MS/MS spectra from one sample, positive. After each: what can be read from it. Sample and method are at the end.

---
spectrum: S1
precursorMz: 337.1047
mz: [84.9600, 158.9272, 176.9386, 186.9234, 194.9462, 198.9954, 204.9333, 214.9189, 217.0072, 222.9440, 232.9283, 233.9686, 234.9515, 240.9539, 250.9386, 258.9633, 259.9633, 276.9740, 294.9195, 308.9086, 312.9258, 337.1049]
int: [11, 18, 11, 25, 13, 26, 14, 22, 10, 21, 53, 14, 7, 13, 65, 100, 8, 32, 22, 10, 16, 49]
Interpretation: Tentative composition C18H18NaO5+. This ion alone may not settle the call. Much of the strong signal is not assigned to this ion. Retention time: 0.0 min.

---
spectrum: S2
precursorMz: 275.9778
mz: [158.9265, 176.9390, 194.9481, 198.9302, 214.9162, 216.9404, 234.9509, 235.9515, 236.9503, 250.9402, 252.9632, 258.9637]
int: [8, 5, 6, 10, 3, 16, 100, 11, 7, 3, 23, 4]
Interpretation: Reads as inorganic or metal-containing ion. Retention time: 0.1 min.

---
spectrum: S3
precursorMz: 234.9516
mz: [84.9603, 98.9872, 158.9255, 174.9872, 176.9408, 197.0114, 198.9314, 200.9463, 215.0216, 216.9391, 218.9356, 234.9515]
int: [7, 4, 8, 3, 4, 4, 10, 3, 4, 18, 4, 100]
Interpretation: Reads as inorganic or metal-containing ion. Retention time: 0.1 min.

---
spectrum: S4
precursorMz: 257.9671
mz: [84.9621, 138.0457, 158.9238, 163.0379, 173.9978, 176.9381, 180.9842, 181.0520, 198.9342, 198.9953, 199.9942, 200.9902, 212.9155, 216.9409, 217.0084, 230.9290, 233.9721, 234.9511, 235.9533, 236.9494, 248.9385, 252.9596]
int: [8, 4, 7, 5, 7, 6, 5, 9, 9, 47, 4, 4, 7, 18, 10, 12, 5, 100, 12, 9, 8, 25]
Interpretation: Reads as inorganic or metal-containing ion. Retention time: 0.1 min.

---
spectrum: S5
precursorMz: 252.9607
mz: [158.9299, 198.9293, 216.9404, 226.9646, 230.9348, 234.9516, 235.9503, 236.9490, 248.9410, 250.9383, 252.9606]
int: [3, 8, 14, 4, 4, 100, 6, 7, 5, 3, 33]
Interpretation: Reads as inorganic or metal-containing ion. Retention time: 0.1 min.

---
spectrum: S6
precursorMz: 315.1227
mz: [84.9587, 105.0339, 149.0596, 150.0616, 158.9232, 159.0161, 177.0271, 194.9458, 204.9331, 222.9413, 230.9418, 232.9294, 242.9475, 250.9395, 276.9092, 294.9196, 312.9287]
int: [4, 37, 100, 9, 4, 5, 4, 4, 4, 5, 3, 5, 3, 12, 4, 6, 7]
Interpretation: Tentatively Diethylene glycol dibenzoate, O=C(OCCOCCOC(=O)c1ccccc1)c1ccccc1 (C18H18O5, [M+H]+). A better scan would help confirm this. Retention time: 0.2 min.
Chance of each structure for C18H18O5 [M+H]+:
- Diethylene glycol dibenzoate, O=C(OCCOCCOC(=O)c1ccccc1)c1ccccc1 (0.66)
- not listed (0.34)
Peaks:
- 149.0596 C9H9O2+
- 105.0339 C7H5O+

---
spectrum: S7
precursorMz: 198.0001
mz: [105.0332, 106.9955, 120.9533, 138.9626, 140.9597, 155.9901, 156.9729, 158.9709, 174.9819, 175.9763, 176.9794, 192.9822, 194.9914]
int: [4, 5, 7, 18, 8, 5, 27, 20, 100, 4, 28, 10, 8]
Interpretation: Reads as inorganic or metal-containing ion. Retention time: 0.2 min.

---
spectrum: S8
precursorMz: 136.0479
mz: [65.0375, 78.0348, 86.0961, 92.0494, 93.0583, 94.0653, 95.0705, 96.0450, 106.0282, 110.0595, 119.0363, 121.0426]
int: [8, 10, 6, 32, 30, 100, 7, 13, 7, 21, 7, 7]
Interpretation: Formula: undetermined. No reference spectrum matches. Retention time: 0.3 min.

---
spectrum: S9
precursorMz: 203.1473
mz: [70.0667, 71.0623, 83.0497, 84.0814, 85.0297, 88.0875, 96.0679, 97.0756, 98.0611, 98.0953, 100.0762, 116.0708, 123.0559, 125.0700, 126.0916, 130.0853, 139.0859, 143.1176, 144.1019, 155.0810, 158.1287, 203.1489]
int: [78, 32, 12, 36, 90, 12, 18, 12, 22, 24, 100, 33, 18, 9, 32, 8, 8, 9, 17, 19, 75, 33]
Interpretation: Formula: undetermined. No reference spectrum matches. Retention time: 0.3 min.

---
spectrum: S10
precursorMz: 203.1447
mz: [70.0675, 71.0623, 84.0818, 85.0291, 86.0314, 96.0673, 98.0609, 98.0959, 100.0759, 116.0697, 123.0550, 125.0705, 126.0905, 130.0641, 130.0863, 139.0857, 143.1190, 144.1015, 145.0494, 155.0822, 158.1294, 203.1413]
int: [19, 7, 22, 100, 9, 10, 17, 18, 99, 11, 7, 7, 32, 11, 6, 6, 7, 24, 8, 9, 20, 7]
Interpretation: Formula: undetermined. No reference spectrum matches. Retention time: 0.4 min.

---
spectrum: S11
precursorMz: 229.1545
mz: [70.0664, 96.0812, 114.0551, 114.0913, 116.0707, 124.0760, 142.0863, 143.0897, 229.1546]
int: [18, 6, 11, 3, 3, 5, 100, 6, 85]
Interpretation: Tentatively Tmap, CC(C(=O)N1CCCC1C(=O)[O-])[N+](C)(C)C (C11H21N2O3, [M]+). Retention time: 0.4 min.
Chance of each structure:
- Tmap, CC(C(=O)N1CCCC1C(=O)[O-])[N+](C)(C)C as [M]+ (0.69)
- C[N+](C)(C)CCC(=O)N1CCCC1C(=O)O as [M]+ (in silico) (0.03)
- not listed (0.28)
Peaks:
- 229.1546 precursor
- 142.0863 C7H12NO2+
- 124.0760 C7H10NO+
- 114.0551 C5H8NO2+
- 96.0812 C6H10N+

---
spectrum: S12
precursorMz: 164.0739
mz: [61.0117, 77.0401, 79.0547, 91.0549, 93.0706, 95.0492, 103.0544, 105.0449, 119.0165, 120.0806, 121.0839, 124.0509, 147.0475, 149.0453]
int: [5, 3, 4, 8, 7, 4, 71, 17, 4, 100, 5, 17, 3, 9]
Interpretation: Tentative composition C6H14NO2S+. The call may need more than this one scan. Much of the strong signal is not assigned to this ion. Retention time: 0.4 min.

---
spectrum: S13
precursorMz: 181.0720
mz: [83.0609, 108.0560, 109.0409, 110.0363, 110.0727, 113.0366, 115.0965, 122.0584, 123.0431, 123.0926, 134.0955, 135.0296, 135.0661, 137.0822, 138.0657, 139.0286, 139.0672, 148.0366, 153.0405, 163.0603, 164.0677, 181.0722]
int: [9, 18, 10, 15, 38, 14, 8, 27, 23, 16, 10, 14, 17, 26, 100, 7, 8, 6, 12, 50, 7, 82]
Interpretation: [M+H]+ of C7H8N4O2, probably Theobromine, Cn1cnc2c1c(=O)[nH]c(=O)n2C. Retention time: 0.6 min.
Chance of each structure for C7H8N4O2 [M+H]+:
- Theobromine, Cn1cnc2c1c(=O)[nH]c(=O)n2C (0.86)
- not listed (0.14)
Peaks:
- 181.0722 precursor
- 153.0405 C5H5N4O2+
- 138.0657 C6H8N3O+
- 137.0822 C6H9N4+
- 135.0661 C6H7N4+
- 135.0296 C5H3N4O+
- 122.0584 C5H6N4+•
- 108.0560 C5H6N3+
- 83.0609 C4H7N2+

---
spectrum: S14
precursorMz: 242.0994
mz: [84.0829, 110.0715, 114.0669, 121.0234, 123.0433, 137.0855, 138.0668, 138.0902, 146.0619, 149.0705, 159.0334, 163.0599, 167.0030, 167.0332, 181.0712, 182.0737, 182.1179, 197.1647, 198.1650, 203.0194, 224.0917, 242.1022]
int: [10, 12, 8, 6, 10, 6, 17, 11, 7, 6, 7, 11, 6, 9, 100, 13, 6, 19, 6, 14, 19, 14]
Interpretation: [M+Na]+ of C9H17NO5, probably pantothenic acid, CC(C)(CO)C(O)C(=O)NCCC(=O)O. Class: Organooxygen compounds. This ion alone may not settle the call. Retention time: 0.7 min.
Peaks:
- 242.1022 precursor
- 163.0599 C6H11O5+
- 138.0668 C8H10O2+•
- 123.0433 C7H7O2+

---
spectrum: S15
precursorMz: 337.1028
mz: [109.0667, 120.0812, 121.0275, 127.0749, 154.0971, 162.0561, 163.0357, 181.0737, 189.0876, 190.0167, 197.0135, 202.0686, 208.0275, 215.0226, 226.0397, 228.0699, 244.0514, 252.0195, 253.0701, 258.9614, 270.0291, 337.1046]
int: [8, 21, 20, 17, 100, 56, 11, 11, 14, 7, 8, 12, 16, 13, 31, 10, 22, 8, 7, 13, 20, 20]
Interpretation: Fragments with one fitting formula: 154.0971 C7H12N3O+, 120.0812 C8H10N+. Formula: undetermined. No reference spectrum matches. Retention time: 0.7 min.

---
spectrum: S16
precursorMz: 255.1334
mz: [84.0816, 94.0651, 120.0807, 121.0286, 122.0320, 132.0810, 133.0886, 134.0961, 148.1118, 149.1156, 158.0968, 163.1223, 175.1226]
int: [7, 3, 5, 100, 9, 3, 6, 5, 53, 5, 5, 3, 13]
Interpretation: Tentative composition C12H19N2O4+. A better scan would help confirm this. Retention time: 0.7 min.
Peaks:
- 175.1226 C11H15N2+
- 158.0968 C11H12N+
- 148.1118 C10H14N+
- 134.0961 C9H12N+
- 121.0286 C7H5O2+
- 120.0807 C8H10N+
- 84.0816 C5H10N+

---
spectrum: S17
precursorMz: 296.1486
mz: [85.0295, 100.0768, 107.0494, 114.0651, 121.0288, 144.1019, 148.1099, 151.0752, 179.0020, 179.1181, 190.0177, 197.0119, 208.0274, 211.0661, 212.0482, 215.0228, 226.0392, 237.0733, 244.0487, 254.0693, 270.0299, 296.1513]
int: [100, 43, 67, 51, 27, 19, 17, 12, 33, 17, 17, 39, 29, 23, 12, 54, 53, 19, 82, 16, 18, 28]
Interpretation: Likely formula C15H21NO5 ([M+H]+, ion C15H22NO5+). Much of the strong signal is not assigned to this ion. Retention time: 0.7 min.

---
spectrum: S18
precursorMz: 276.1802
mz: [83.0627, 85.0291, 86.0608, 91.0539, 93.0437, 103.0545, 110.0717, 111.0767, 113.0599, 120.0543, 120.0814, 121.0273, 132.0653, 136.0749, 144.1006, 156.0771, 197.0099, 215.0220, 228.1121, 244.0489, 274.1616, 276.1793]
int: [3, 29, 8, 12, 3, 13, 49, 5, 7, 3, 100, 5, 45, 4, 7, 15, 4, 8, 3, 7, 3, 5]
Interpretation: Likely the lipid CAR 6:0;O (C13H25NO5, [M+H]+). Retention time: 0.8 min.
Peaks:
- 276.1793 precursor
- 136.0749 C8H10NO+
- 132.0653 C5H10NO3+
- 120.0814 C8H10N+
- 113.0599 C6H9O2+
- 103.0545 C8H7+
- 91.0539 C7H7+
- 86.0608 C4H8NO+
- 85.0291 C4H5O2+

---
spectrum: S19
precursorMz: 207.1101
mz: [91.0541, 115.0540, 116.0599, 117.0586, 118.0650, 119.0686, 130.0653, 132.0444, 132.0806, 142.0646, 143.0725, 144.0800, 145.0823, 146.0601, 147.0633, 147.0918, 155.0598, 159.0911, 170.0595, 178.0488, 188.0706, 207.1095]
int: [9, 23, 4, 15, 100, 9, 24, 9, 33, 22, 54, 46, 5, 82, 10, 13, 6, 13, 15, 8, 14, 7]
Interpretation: Ion formula C9H16N2NaO2+; adduct and structure open. This ion alone may not settle the call. Much of the strong signal is not assigned to this ion. Retention time: 0.8 min.

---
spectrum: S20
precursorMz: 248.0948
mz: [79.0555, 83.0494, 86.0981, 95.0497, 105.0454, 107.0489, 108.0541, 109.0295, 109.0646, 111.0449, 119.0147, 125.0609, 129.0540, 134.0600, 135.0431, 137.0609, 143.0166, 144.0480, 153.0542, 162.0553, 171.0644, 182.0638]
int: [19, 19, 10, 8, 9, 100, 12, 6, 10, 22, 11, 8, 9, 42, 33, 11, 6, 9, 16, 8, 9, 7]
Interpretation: Tentative composition C10H18NO4S+. A better scan would help confirm this. Retention time: 0.9 min.
Peaks:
- 182.0638 C9H12NOS+
- 171.0644 C8H11O4+
- 162.0553 C9H8NO2+
- 153.0542 C8H9O3+
- 144.0480 C6H10NOS+
- 143.0166 C6H7O2S+
- 134.0600 C8H8NO+
- 129.0540 C6H9O3+
- 111.0449 C6H7O2+
- 109.0646 C7H9O+
- 107.0489 C7H7O+
- 95.0497 C6H7O+
- 83.0494 C5H7O+

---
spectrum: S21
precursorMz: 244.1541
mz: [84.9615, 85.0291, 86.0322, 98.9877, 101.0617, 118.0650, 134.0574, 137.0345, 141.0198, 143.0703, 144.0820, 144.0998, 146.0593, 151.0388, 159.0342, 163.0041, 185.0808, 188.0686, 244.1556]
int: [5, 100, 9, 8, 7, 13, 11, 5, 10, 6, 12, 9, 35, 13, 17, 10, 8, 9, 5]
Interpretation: Ion formula C12H22NO4+; adduct and structure open. A better scan would help confirm this. Retention time: 1.1 min.
Peaks:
- 244.1556 precursor
- 185.0808 C9H13O4+
- 146.0593 C9H8NO+
- 143.0703 C7H11O3+
- 118.0650 C8H8N+
- 85.0291 C4H5O2+

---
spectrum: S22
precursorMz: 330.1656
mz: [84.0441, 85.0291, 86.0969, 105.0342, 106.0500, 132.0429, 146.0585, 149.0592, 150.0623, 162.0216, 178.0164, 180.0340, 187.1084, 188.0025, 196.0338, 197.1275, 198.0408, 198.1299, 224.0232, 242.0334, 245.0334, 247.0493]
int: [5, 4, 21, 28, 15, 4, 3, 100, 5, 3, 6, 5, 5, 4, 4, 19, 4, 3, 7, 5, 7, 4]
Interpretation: Fragments with one fitting formula: 106.0500 C3H8NO3+, 86.0969 C5H12N+, 84.0441 C4H6NO+. Formula: undetermined. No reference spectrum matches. Retention time: 1.2 min.

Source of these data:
Organism or sample type: Homo sapiens
MS platform: impact
Study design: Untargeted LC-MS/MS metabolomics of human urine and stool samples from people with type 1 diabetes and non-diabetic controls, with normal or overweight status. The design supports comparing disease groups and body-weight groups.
Material: Urine
Method: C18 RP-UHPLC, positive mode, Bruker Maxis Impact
Clinical group: non-type 1 diabetes
Study: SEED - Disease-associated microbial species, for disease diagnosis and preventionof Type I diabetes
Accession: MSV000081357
